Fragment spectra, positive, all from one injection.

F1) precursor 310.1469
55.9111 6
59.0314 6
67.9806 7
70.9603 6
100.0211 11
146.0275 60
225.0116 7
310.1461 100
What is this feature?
Ion formula probably C16H24NO3S+. A better scan would help confirm this. It comes off at 1.9 min.
Peak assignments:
  100.0211: C4H6NS+
  146.0275: C5H8NO2S+ (C11H16O lost)
  310.1461: precursor
Possible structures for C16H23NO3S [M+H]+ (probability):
  CCC(C)(C)c1ccc(OCC2NC(C(=O)O)CS2)cc1 (0.24)
  Cc1ccc(C(C)(C)C)c(OCC2NC(C(=O)O)CS2)c1 (0.07)
  not listed (0.69)

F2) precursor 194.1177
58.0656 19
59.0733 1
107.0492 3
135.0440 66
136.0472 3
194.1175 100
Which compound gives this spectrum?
Tentatively (4-carboxyphenyl)methyl-trimethylazanium, C[N+](C)(C)Cc1ccc(C(=O)O)cc1 (C11H16NO2, [M]+). It comes off at 2.0 min.
Peak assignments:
  58.0656: C3H8N+ (C8H8O2 lost)
  107.0492: C7H7O+ (C4H9NO lost)
  135.0440: C8H7O2+ (C3H9N lost)
  194.1175: precursor
Possible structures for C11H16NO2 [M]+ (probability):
  (4-carboxyphenyl)methyl-trimethylazanium, C[N+](C)(C)Cc1ccc(C(=O)O)cc1 (0.58)
  (3-carboxyphenyl)methyl-trimethylazanium, C[N+](C)(C)Cc1cccc(C(=O)O)c1 (0.06)
  not listed (0.36)

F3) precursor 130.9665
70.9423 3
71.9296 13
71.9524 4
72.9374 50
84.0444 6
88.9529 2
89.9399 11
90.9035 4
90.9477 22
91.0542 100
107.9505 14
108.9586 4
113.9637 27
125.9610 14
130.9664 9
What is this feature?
Reads as inorganic or metal-containing ion. It comes off at 2.0 min.

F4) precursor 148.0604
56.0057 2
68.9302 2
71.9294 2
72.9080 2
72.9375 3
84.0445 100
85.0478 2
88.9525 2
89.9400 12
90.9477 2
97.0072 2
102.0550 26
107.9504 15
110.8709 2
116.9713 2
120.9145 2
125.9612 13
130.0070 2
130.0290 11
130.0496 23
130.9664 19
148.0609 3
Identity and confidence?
Tentatively glutamic acid, NC(CCC(=O)O)C(=O)O or a related isomer (C5H9NO4, [M+H]+). It comes off at 2.0 min.
Peak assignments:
  84.0445: C4H6NO+ (CH2O2 + H2O lost)
  102.0550: C4H8NO2+ (CH2O2 lost)
  130.0496: C5H8NO3+ (H2O lost)
  148.0609: precursor
Possible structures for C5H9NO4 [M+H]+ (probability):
  glutamic acid, NC(CCC(=O)O)C(=O)O (0.46)
  not listed (0.54)

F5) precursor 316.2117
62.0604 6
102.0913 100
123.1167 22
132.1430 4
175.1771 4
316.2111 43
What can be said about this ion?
Ion C16H30NO5+, likely [M+H]+ of C16H29NO5; structure open. It comes off at 2.1 min.
Peak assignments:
  62.0604: C2H8NO+
  102.0913: C5H12NO+
  123.1167: C9H15+ (C7H15NO5 lost)
  316.2111: precursor
Possible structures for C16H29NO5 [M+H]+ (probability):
  COC(=O)CCC(=O)OCCN1C(C)(C)CC(O)CC1(C)C (0.22)
  not listed (0.78)

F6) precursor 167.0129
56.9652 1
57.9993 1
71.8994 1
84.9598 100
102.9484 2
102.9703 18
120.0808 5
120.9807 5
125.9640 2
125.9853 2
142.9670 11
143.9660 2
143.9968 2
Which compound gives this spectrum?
Probably not a sample metabolite as such: calcium adduct ion, CaC5H7N2O2+. It comes off at 2.2 min.

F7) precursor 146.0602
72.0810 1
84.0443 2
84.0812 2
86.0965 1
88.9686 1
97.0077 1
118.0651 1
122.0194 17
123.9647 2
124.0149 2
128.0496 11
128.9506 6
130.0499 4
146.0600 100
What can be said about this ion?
The ion is C9H8NO+. It comes off at 2.3 min.

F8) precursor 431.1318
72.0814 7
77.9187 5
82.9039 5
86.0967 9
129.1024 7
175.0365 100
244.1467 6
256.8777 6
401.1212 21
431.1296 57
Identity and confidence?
Precursor loses CH2O to 401.1212. Fragments with one fitting formula: 129.1024 C6H13N2O+, 86.0967 C5H12N+, 72.0814 C4H10N+. Formula: undetermined. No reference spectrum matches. It comes off at 2.3 min.

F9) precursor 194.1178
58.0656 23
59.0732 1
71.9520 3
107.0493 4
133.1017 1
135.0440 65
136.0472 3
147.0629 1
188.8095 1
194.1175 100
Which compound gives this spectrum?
Tentatively (4-carboxyphenyl)methyl-trimethylazanium, C[N+](C)(C)Cc1ccc(C(=O)O)cc1 (C11H16NO2, [M]+). It comes off at 2.3 min.
Peak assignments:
  58.0656: C3H8N+ (C8H8O2 lost)
  107.0493: C7H7O+ (C4H9NO lost)
  135.0440: C8H7O2+ (C3H9N lost)
  194.1175: precursor
Possible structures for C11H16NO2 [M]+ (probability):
  (4-carboxyphenyl)methyl-trimethylazanium, C[N+](C)(C)Cc1ccc(C(=O)O)cc1 (0.58)
  (3-carboxyphenyl)methyl-trimethylazanium, C[N+](C)(C)Cc1cccc(C(=O)O)c1 (0.06)
  not listed (0.36)

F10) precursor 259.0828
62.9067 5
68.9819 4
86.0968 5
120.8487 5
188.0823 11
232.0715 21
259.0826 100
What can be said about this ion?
Ion C12H11N4O3+, likely [M+H]+ of C12H10N4O3; structure open. A better scan would help confirm this. It comes off at 2.3 min.
Peak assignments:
  188.0823: C10H10N3O+ (C2HNO2 lost)
  232.0715: C11H10N3O3+ (HCN lost)
  259.0826: precursor
Possible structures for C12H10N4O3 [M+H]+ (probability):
  8-methoxy-7-methyl-1H-benzo[g]pteridine-2,4-dione, COc1cc2nc3[nH]c(=O)[nH]c(=O)c3nc2cc1C (0.09)
  11-hydroxylumichrome, Cc1cc2nc3[nH]c(=O)[nH]c(=O)c3nc2cc1CO (0.06)
  not listed (0.85)

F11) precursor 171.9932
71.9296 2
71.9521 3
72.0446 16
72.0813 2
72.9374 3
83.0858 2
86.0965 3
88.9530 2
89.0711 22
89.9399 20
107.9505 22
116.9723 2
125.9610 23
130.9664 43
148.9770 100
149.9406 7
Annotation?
Reads as inorganic or metal-containing ion. It comes off at 2.4 min.

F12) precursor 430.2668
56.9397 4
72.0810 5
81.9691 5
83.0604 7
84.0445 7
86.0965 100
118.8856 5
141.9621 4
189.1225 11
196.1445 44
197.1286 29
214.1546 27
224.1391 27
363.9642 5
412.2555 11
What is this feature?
Ion C19H36N5O6+, likely [M+H]+ of C19H35N5O6; structure open. Likely class: Polypeptides. It comes off at 2.4 min.
Peak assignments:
  72.0810: C4H10N+
  83.0604: C4H7N2+
  84.0445: C4H6NO+
  86.0965: C5H12N+
  189.1225: C8H17N2O3+
  196.1445: C10H18N3O+
  197.1286: C10H17N2O2+
  214.1546: C10H20N3O2+
  224.1391: C11H18N3O2+
  412.2555: C19H34N5O5+ (H2O lost)
Possible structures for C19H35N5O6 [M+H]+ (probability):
  CC(C)CC(NC(=O)C(N)CCC(N)=O)C(=O)NC(CC(C)C)C(=O)NCC(=O)O (0.17)
  not listed (0.83)

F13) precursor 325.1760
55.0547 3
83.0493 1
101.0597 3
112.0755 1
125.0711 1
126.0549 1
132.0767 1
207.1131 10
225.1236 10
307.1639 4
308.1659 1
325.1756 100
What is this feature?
Ion formula probably C16H25N2O5+. A better scan would help confirm this. It comes off at 2.4 min.
Peak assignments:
  55.0547: C4H7+
  83.0493: C5H7O+
  101.0597: C5H9O2+
  112.0755: C6H10NO+
  125.0711: C6H9N2O+
  126.0549: C6H8NO2+ (C10H17NO3 lost)
  207.1131: C11H15N2O2+ (C5H10O3 lost)
  225.1236: C11H17N2O3+ (C5H8O2 lost)
  325.1756: precursor

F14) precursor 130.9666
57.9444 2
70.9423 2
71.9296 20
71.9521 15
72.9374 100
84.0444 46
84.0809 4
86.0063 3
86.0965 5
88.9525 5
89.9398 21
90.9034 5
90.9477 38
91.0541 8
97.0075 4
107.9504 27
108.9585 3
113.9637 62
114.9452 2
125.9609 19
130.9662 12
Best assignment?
Reads as inorganic or metal-containing ion. It comes off at 2.4 min.

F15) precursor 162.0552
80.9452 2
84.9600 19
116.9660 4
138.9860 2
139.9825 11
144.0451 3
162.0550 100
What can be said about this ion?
Probably not a sample metabolite as such: magnesium adduct ion, MgC3H12N3OS+. It comes off at 2.5 min.

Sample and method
Species: Rattus
Mass spectrometer: Q Exactive
Preparation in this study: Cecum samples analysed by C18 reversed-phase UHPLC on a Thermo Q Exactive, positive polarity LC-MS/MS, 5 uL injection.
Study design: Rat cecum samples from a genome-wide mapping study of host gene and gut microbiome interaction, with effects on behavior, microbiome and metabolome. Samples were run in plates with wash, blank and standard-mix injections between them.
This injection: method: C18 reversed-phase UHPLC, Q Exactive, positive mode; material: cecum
Project: SEED - Rat Cecum
